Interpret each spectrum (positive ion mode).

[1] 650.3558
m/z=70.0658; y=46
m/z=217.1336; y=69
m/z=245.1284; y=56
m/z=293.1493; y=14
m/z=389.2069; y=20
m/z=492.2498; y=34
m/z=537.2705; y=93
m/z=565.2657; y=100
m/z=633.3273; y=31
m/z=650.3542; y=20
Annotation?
Ion C35H48N5O7+, likely [M+H]+ of C35H47N5O7; structure open. Estimated probability 0.83. Observed at 329 s.

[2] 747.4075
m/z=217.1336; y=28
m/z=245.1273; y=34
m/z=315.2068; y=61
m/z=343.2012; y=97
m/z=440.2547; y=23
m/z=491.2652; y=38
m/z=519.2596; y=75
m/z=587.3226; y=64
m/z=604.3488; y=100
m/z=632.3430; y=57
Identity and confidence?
Unknown. Observed at 326 s.

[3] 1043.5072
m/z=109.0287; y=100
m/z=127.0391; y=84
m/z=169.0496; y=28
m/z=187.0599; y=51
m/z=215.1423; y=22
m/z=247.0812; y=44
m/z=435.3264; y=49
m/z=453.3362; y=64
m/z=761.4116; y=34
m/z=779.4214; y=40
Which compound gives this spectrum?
Ion C51H79O22+, likely [M+H]+ of C51H78O22; structure open. Estimated probability 0.86. Observed at 334 s.

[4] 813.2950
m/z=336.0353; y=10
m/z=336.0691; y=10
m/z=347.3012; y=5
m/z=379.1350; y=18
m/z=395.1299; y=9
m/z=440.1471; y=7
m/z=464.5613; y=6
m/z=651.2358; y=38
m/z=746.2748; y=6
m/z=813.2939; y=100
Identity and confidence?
Composition C39H50NaO17+; not identified further. This scan alone may not settle the call. Observed at 323 s.

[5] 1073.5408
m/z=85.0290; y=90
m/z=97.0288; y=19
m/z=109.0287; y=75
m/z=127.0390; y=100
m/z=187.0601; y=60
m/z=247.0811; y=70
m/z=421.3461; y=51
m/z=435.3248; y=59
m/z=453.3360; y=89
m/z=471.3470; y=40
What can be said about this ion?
Fragments with one fitting formula: 127.0390 C6H7O3+, 109.0287 C6H5O2+, 97.0288 C5H5O2+, 85.0290 C4H5O2+. Observed at 341 s.

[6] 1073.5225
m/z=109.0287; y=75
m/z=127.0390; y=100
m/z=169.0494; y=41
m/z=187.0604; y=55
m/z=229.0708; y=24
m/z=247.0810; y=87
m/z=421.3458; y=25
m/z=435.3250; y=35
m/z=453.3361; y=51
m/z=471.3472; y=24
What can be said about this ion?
Ion C52H81O23+, likely [M+H]+ of C52H80O23; structure open. Estimated probability 0.88. Observed at 333 s.

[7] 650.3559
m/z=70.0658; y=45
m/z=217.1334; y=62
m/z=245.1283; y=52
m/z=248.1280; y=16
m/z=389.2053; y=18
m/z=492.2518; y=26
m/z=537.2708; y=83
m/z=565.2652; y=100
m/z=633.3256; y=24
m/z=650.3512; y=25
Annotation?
Ion C35H48N5O7+, likely [M+H]+ of C35H47N5O7; structure open. Estimated probability 0.83. Observed at 331 s.

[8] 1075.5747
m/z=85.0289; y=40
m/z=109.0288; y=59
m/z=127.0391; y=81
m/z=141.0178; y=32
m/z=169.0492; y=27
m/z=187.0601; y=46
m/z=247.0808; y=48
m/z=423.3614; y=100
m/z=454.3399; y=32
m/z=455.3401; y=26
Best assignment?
Likely CC1OC(OC2CC(C)(C)CC3C4=CCC5C6(C)CCC(OC7OC(C(=O)O)C(O)C(O)C7OC7OC(CO)C(O)C(O)C7OC7OCC(O)C(O)C7O)C(C)(CO)C6CCC5(C)C4(C)CCC23C)C(O)C(O)C1O or a close isomer (C53H86O22, [M+H]+). This scan alone may not settle the call. Estimated probability 0.77. Observed at 334 s.

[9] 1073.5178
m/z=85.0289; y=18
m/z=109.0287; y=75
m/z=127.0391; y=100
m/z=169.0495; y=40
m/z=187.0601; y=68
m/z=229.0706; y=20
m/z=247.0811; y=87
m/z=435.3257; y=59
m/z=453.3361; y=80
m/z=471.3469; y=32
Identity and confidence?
Ion C52H81O23+, likely [M+H]+ of C52H80O23; structure open. Likely class: Prenol lipids. Estimated probability 0.90. Observed at 334 s.

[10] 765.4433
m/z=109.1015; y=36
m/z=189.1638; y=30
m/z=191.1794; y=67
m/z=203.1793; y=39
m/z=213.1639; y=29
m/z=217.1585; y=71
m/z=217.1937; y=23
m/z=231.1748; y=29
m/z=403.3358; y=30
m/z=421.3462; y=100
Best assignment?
Tentatively Momordin Ic, CC1(C)CCC2(C(=O)O)CCC3(C)C(=CCC4C5(C)CCC(OC6OC(C(=O)O)C(O)C(OC7OCC(O)C(O)C7O)C6O)C(C)(C)C5CCC43C)C2C1 or a related isomer (C41H64O13, [M+H]+). Estimated probability 0.51. Observed at 338 s.

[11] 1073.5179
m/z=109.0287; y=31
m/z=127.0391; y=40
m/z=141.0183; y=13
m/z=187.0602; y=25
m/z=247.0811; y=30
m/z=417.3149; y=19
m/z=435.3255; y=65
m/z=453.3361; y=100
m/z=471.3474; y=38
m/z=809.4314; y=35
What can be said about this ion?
Ion C52H81O23+, likely [M+H]+ of C52H80O23; structure open. Likely class: Prenol lipids. Estimated probability 0.89. Observed at 342 s.

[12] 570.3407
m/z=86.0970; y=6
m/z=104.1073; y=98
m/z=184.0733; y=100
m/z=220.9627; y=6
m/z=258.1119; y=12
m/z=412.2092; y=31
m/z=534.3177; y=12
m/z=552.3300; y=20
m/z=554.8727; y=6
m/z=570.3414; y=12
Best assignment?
Tentatively the lipid LPC 18:1;O3 (C26H52NO10P, [M+H]+). Estimated probability 0.93. Observed at 313 s.

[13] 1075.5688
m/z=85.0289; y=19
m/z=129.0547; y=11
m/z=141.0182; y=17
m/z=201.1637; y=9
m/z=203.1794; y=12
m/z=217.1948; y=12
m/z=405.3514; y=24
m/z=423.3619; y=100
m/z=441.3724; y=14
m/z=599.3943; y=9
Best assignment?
Likely CC1OC(OC2CC(C)(C)CC3C4=CCC5C6(C)CCC(OC7OC(C(=O)O)C(O)C(O)C7OC7OC(CO)C(O)C(O)C7OC7OCC(O)C(O)C7O)C(C)(CO)C6CCC5(C)C4(C)CCC23C)C(O)C(O)C1O or a close isomer (C53H86O22, [M+H]+). Estimated probability 0.83. Observed at 335 s.

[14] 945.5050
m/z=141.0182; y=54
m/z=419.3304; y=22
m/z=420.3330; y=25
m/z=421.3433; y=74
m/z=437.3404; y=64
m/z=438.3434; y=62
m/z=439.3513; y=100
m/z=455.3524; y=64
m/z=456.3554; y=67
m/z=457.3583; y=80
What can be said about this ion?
Best ion formula, uncertain: C47H77O19+. Observed at 316 s.

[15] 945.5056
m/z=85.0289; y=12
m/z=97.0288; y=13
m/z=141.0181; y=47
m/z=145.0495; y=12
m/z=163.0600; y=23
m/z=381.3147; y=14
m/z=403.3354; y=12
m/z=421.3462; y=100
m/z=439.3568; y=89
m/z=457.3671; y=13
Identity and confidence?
Ion C47H77O19+, likely [M+H]+ of C47H76O19; structure open. Estimated probability 0.99. Observed at 314 s.
Ranked candidates for C47H76O19 [M+H]+: Kudzusaponin SA2, CC1(C)CC2C3=CCC4C5(C)CCC(OC6OC(C(=O)O)C(O)C(O)C6OC6OC(CO)C(O)C(O)C6O)C(C)(CO)C5CCC4(C)C3(C)CCC2(C)C(OC2OCC(O)C(O)C2O)C1O: 0.25; CC1(C)CC2C3=CCC4C5(C)CCC(OC6OC(C(=O)O)C(O)C(O)C6O)C(C)(CO)C5CCC4(C)C3(C)CCC2(C)C(OC2OCC(O)C(OC3OC(CO)C(O)C(O)C3O)C2O)C1O: 0.04; not listed: 0.71

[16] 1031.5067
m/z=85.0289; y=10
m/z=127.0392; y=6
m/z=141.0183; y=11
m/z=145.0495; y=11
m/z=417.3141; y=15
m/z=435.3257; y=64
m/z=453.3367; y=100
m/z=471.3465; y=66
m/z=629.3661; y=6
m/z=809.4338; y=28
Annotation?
Ion C50H79O22+, likely [M+H]+ of C50H78O22; structure open. Estimated probability 0.84. Observed at 312 s.

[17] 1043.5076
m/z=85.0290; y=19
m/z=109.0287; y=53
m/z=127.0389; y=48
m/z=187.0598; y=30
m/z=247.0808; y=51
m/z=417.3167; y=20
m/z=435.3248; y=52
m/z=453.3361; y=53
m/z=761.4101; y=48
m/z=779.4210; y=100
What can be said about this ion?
Ion C51H79O22+, likely [M+H]+ of C51H78O22; structure open. Estimated probability 0.86. Observed at 343 s.

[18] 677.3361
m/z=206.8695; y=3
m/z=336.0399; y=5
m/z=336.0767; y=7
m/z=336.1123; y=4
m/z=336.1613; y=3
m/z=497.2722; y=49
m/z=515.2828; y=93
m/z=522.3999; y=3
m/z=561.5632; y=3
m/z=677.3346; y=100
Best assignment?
Neutral losses: C6H10O5 to 515.2828, C6H12O6 to 497.2722. Observed at 329 s.

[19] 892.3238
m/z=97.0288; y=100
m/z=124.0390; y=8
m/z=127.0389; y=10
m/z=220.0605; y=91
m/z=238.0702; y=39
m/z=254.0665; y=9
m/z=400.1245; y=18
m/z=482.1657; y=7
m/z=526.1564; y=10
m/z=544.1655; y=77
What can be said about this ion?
Best ion formula, uncertain: C40H55NNaO20+. This ion alone may not settle the call. Estimated probability 0.53. Observed at 316 s.

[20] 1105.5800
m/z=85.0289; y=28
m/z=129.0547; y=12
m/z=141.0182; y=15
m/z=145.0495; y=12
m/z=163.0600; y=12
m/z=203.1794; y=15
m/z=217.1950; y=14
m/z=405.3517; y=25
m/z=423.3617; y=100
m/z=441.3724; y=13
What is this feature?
Ion C54H89O23+, likely [M+H]+ of C54H88O23; structure open. Likely class: Prenol lipids. Estimated probability 0.98. Observed at 319 s.
Ranked candidates for C54H88O23 [M+H]+: Primulic acid, CC1OC(OC2C(OC3CCC4(C)C(CCC5(C)C4CC=C4C6CC(C)(C)CCC6(CO)C(O)CC45C)C3(C)C)OC(C(=O)O)C(OC3OC(COC4OC(CO)C(O)C(O)C4O)C(O)C(O)C3O)C2O)C(O)C(O)C1O: 0.26; CC1OC(OC2C(OC3OC(CO)C(O)C(O)C3OC3OC(CO)C(O)C(O)C3O)OC(C(=O)OC3CCC4(C)C(CCC5(C)C4CC=C4C6CC(C)(C)CCC6(CO)C(O)CC45C)C3(C)C)C(O)C2O)C(O)C(O)C1O: 0.06; not listed: 0.68

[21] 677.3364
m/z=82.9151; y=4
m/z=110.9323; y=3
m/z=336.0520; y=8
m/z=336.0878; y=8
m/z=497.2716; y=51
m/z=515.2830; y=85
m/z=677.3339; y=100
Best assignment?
Neutral losses: C6H10O5 to 515.2830, C6H12O6 to 497.2716. Observed at 330 s.

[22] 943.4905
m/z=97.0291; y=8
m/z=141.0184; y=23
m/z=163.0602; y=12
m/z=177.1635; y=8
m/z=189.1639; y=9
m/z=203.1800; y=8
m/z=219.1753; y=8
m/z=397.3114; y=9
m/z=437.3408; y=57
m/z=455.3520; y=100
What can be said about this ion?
Tentatively CC1(C)CCC2(C(=O)O)CCC3(C)C(=CCC4C5(C)CCC(OC6OC(C(=O)O)C(O)C(O)C6OC6OC(CO)C(O)C(O)C6OC6OCC(O)C(O)C6O)C(C)(CO)C5CCC43C)C2C1 or a related isomer (C47H74O19, [M+H]+). Likely class: Prenol lipids. Estimated probability 0.53. Observed at 325 s.
Ranked candidates for C47H74O19 [M+H]+: CC1(C)CCC2(C(=O)O)CCC3(C)C(=CCC4C5(C)CCC(OC6OC(C(=O)O)C(O)C(O)C6OC6OC(CO)C(O)C(O)C6OC6OCC(O)C(O)C6O)C(C)(CO)C5CCC43C)C2C1: 0.17; CC1(C)CCC2(C(=O)OC3OC(CO)C(O)C(O)C3O)CCC3(C)C(=CCC4C5(C)CCC(OC6OC(C(=O)O)C(O)C(OC7OCC(O)C(O)C7O)C6O)C(C)(CO)C5CCC43C)C2C1: 0.05; not listed: 0.78

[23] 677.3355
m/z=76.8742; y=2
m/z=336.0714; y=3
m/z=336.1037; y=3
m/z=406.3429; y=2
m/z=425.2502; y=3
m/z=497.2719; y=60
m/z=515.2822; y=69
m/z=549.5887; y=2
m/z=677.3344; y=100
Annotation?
Best ion formula, uncertain: C30H54NaO15+. This ion alone may not settle the call. Estimated probability 0.63. Observed at 327 s.

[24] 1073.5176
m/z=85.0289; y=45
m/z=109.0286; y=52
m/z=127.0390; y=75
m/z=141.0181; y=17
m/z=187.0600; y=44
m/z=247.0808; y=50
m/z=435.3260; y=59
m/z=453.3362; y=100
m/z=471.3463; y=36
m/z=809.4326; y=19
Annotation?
Ion C52H81O23+, likely [M+H]+ of C52H80O23; structure open. Likely class: Prenol lipids. Estimated probability 0.89. Observed at 342 s.

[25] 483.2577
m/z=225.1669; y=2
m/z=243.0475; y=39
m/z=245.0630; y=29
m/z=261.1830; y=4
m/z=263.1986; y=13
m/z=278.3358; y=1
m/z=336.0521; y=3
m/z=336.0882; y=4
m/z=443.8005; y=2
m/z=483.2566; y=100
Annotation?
Best ion formula, uncertain: C23H40NaO9+. Estimated probability 0.52. Observed at 331 s.

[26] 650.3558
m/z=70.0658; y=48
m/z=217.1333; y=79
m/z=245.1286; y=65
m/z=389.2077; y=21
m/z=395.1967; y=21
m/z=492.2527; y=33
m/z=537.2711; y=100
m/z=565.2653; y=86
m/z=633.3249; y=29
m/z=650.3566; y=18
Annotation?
Ion C35H48N5O7+, likely [M+H]+ of C35H47N5O7; structure open. Estimated probability 0.83. Observed at 329 s.

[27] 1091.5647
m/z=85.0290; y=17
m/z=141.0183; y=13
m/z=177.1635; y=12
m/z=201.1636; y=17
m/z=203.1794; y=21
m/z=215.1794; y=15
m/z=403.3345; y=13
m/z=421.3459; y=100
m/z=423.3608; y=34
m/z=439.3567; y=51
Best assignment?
Tentatively CC1OC(OC2C(OC3C(OC4CCC5(C)C(CCC6(C)C5CC=C5C7CC(C)(C)C(OC8OCC(O)C(O)C8O)C(O)C7(C)CCC56C)C4(C)CO)OC(C(=O)O)C(O)C3O)OC(CO)C(O)C2O)C(O)C(O)C1O or a related isomer (C53H86O23, [M+H]+). Estimated probability 0.52. Observed at 324 s.
Ranked candidates for C53H86O23 [M+H]+: Kudzusaponin SA3, CC1OC(OC2C(OC3C(OC4CCC5(C)C(CCC6(C)C5CC=C5C7CC(C)(C)C(O)C(OC8OCC(O)C(O)C8O)C7(C)CCC56C)C4(C)CO)OC(C(=O)O)C(O)C3O)OC(CO)C(O)C2O)C(O)C(O)C1O: 0.15; CC1OC(OC2C(OC3C(OC4CCC5(C)C(CCC6(C)C5CC=C5C7CC(C)(C)C(OC8OCC(O)C(O)C8O)C(O)C7(C)CCC56C)C4(C)CO)OC(C(=O)O)C(O)C3O)OC(CO)C(O)C2O)C(O)C(O)C1O: 0.03; not listed: 0.82

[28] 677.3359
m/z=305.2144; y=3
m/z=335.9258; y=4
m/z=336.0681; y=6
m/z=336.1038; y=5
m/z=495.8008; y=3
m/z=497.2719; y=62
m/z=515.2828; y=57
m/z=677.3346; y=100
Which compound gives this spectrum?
Ranked ion formulas (unconfirmed): C36H53O10S+ 0.11. Neutral losses: C6H10O5 to 515.2828, C6H12O6 to 497.2719. Observed at 327 s.

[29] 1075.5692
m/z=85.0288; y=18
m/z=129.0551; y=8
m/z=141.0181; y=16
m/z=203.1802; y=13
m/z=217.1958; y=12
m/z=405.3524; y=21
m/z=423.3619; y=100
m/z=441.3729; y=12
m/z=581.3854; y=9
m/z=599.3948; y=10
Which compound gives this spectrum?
Likely CC1OC(OC2CC(C)(C)CC3C4=CCC5C6(C)CCC(OC7OC(C(=O)O)C(O)C(O)C7OC7OC(CO)C(O)C(O)C7OC7OCC(O)C(O)C7O)C(C)(CO)C6CCC5(C)C4(C)CCC23C)C(O)C(O)C1O or a close isomer (C53H86O22, [M+H]+). Estimated probability 0.82. Observed at 337 s.

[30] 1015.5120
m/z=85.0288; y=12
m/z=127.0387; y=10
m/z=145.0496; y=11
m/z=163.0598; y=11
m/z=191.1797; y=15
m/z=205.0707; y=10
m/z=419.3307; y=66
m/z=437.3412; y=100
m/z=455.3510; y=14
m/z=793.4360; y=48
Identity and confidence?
Ion C50H79O21+, likely [M+H]+ of C50H78O21; structure open. Estimated probability 0.85. Observed at 322 s.

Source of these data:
Organism or sample type: Stylosanthes biflora
Acquired on: Orbitrap Fusion
Sample: setting: botanical garden, adult live plants
Dataset: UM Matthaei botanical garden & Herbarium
Keywords: Plant peptides
MassIVE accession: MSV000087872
